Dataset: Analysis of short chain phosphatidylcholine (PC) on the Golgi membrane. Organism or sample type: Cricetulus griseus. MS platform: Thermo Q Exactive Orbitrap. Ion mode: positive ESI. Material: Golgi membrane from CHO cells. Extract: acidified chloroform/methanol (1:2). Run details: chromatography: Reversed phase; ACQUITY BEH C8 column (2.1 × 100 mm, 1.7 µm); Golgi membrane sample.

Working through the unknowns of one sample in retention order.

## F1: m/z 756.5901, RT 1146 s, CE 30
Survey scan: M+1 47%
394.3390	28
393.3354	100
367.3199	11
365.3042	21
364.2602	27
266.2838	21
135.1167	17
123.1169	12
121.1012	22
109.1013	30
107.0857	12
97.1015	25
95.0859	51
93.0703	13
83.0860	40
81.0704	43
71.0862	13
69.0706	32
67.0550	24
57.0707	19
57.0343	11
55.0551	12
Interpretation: The ion is C43H83NO7P+. Likely class: Glycerophospholipids. Confidence 0.97.
Annotated peaks: m/z 364.2602 C22H36O4+• | m/z 266.2838 C18H36N+ | m/z 135.1167 C10H15+ | m/z 121.1012 C9H13+ | m/z 109.1013 C8H13+ | m/z 107.0857 C8H11+ | m/z 97.1015 C7H13+ | m/z 95.0859 C7H11+ | m/z 93.0703 C7H9+ | m/z 83.0860 C6H11+ | m/z 81.0704 C6H9+ | m/z 71.0862 C5H11+ | m/z 69.0706 C5H9+ | m/z 67.0550 C5H7+ | m/z 57.0707 C4H9+ | m/z 57.0343 C3H5O+ | m/z 55.0551 C4H7+

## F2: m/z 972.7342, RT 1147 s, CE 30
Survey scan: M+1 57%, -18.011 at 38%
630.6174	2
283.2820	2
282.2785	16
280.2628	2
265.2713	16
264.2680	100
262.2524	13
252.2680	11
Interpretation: The ion is C54H102NO13+.

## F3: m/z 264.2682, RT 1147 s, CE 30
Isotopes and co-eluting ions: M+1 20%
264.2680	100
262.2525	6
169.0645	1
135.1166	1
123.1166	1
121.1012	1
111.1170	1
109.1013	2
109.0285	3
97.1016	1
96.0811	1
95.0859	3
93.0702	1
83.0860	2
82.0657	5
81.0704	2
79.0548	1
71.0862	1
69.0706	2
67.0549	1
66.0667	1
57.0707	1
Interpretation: The ion is C18H34N+. Possibly formed in the source. Confidence 0.99.
Annotated peaks: m/z 264.2680 C18H34N+ precursor | m/z 135.1166 C10H15+ | m/z 121.1012 C9H13+ | m/z 111.1170 C8H15+ | m/z 109.1013 C8H13+ | m/z 97.1016 C7H13+ | m/z 96.0811 C6H10N+ | m/z 95.0859 C7H11+ | m/z 93.0702 C7H9+ | m/z 83.0860 C6H11+ | m/z 82.0657 C5H8N+ | m/z 81.0704 C6H9+ | m/z 79.0548 C6H7+ | m/z 71.0862 C5H11+ | m/z 69.0706 C5H9+ | m/z 67.0549 C5H7+ | m/z 57.0707 C4H9+

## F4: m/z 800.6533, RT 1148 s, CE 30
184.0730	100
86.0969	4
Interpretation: Likely the lipid PC O-38:2 (C46H90NO7P, [M+H]+). Confidence 0.86. The spectrum may be mixed.
Annotated peaks: m/z 184.0730 C5H15NO4P+ | m/z 86.0969 C5H12N+

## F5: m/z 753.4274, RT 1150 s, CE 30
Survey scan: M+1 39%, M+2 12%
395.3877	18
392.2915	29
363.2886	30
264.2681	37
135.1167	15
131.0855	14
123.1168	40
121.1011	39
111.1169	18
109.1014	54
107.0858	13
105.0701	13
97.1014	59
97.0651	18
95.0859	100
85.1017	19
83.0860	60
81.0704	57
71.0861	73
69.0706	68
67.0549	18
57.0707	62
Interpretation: [M+H]+ of C36H64O16; probably Emmyguyacin A, CCCCCC(CCCCCCCCCCCCCCCC(=O)OC1C(O)C(CO)OC(OC2OC(CO)C(O)C(O)C2O)C1O)OC(=O)C(=O)O or a near isomer. Confidence 0.71.
Structure candidates for C36H64O16 [M+H]+, most likely first: 0.71 Emmyguyacin A, CCCCCC(CCCCCCCCCCCCCCCC(=O)OC1C(O)C(CO)OC(OC2OC(CO)C(O)C(O)C2O)C1O)OC(=O)C(=O)O | 0.29 other
Annotated peaks: m/z 395.3877 C26H51O2+ | m/z 392.2915 C24H40O4+• | m/z 135.1167 C10H15+ | m/z 131.0855 C10H11+ | m/z 121.1011 C9H13+ | m/z 111.1169 C8H15+ | m/z 109.1014 C8H13+ | m/z 107.0858 C8H11+ | m/z 105.0701 C8H9+ | m/z 97.1014 C7H13+ | m/z 97.0651 C6H9O+ | m/z 95.0859 C7H11+ | m/z 85.1017 C6H13+ | m/z 83.0860 C6H11+ | m/z 81.0704 C6H9+ | m/z 71.0861 C5H11+ | m/z 69.0706 C5H9+ | m/z 67.0549 C5H7+ | m/z 57.0707 C4H9+

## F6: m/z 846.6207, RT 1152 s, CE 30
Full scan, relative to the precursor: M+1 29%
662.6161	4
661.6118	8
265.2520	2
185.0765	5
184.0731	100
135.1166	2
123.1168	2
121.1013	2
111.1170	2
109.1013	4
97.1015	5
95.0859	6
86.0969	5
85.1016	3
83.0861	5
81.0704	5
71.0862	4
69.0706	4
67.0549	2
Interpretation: Likely the lipid PS 40:1 (C46H88NO10P, [M+H]+). Confidence 0.78.
Annotated peaks: m/z 661.6118 C43H81O4+ | m/z 184.0731 C5H15NO4P+ | m/z 109.1013 C8H13+ | m/z 97.1015 C7H13+ | m/z 95.0859 C7H11+ | m/z 86.0969 C5H12N+ | m/z 83.0861 C6H11+ | m/z 81.0704 C6H9+ | m/z 71.0862 C5H11+ | m/z 69.0706 C5H9+

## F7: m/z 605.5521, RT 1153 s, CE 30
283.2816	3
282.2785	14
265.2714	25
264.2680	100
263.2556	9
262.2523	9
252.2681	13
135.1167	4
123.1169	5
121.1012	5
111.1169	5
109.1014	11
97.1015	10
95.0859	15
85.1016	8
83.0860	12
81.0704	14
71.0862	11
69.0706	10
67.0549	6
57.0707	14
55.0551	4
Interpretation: Small ions: 109.1014 C8H13+, 97.1015 C7H13+, 95.0859 C7H11+, 85.1016 C6H13+, 83.0860 C6H11+, 81.0704 C6H9+, 71.0862 C5H11+, 69.0706 C5H9+, 67.0549 C5H7+. The spectrum may be mixed.

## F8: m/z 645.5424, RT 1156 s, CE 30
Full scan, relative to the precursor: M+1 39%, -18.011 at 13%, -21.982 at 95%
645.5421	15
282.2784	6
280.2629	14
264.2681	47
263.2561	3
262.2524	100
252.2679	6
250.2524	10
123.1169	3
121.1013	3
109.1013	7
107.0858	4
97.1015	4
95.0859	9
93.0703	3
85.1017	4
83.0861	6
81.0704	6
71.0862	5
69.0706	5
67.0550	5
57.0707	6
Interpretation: The ion is C39H74NaO5+. Another ion of the same compound would help confirm this. Some main peaks are unassigned, so the spectrum may be mixed.

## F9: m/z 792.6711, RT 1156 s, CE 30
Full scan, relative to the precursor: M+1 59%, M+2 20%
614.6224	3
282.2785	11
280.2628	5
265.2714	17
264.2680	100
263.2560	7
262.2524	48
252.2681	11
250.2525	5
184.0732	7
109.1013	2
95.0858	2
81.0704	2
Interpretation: The ion is C48H90NO7+.

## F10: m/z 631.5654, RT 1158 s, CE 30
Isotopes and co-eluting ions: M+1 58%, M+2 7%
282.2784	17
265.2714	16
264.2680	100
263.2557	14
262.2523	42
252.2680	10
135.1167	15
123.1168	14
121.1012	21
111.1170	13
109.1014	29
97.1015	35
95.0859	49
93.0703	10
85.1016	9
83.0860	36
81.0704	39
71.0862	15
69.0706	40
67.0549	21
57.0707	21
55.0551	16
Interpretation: Small ions: 135.1167 C10H15+, 121.1012 C9H13+, 111.1170 C8H15+, 109.1014 C8H13+, 97.1015 C7H13+, 95.0859 C7H11+, 93.0703 C7H9+, 85.1016 C6H13+, 83.0860 C6H11+, 81.0704 C6H9+, 71.0862 C5H11+, 69.0706 C5H9+, 67.0549 C5H7+.

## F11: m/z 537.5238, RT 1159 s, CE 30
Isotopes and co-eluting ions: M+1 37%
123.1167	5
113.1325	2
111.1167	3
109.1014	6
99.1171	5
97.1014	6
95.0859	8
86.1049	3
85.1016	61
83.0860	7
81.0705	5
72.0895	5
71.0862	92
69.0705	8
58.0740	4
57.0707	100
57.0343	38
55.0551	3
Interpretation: Best ion formula, uncertain: C35H69O3+. Confidence 0.60.
Annotated peaks: m/z 109.1014 C8H13+ | m/z 99.1171 C7H15+ | m/z 97.1014 C7H13+ | m/z 95.0859 C7H11+ | m/z 85.1016 C6H13+ | m/z 83.0860 C6H11+ | m/z 81.0705 C6H9+ | m/z 71.0862 C5H11+ | m/z 69.0705 C5H9+ | m/z 57.0707 C4H9+ | m/z 57.0343 C3H5O+

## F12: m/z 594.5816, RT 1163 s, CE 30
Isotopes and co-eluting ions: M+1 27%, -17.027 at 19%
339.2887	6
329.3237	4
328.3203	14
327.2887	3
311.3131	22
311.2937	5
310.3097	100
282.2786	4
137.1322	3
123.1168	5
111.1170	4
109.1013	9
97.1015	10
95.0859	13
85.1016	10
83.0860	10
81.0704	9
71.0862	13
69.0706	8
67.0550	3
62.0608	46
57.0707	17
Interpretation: Best ion formula, uncertain: C38H76NO3+.

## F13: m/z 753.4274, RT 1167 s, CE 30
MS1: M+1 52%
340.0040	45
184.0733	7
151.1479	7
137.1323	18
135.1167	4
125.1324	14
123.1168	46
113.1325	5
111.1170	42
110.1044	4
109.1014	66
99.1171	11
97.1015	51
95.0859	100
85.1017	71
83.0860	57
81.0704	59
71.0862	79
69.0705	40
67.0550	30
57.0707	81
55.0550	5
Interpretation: Small ions: 151.1479 C11H19+, 137.1323 C10H17+, 125.1324 C9H17+, 111.1170 C8H15+, 109.1014 C8H13+, 99.1171 C7H15+, 97.1015 C7H13+, 95.0859 C7H11+, 85.1017 C6H13+, 83.0860 C6H11+, 81.0704 C6H9+, 71.0862 C5H11+, 69.0705 C5H9+, 67.0550 C5H7+.

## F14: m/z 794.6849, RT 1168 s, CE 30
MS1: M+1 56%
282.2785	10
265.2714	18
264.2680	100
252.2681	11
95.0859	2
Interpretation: The ion is C48H92NO7+.

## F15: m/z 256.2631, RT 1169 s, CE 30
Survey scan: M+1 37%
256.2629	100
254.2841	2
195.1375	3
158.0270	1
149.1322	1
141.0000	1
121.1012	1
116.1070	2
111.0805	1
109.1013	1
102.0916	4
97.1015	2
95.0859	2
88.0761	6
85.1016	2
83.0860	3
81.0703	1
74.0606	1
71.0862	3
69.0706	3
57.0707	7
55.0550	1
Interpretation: [M+H]+ of C16H33NO; probably Palmitamide, CCCCCCCCCCCCCCCC(N)=O or a near isomer. Likely class: Fatty Acyls. Confidence 0.84.
Structure candidates for C16H33NO [M+H]+, most likely first: 0.84 Palmitamide, CCCCCCCCCCCCCCCC(N)=O | 0.16 other
Annotated peaks: m/z 256.2629 C16H34NO+ precursor | m/z 121.1012 C9H13+ | m/z 116.1070 C6H14NO+ | m/z 111.0805 C7H11O+ | m/z 109.1013 C8H13+ | m/z 102.0916 C5H12NO+ | m/z 97.1015 C7H13+ | m/z 95.0859 C7H11+ | m/z 88.0761 C4H10NO+ | m/z 85.1016 C6H13+ | m/z 83.0860 C6H11+ | m/z 81.0703 C6H9+ | m/z 74.0606 C3H8NO+ | m/z 71.0862 C5H11+ | m/z 69.0706 C5H9+ | m/z 57.0707 C4H9+ | m/z 55.0550 C4H7+
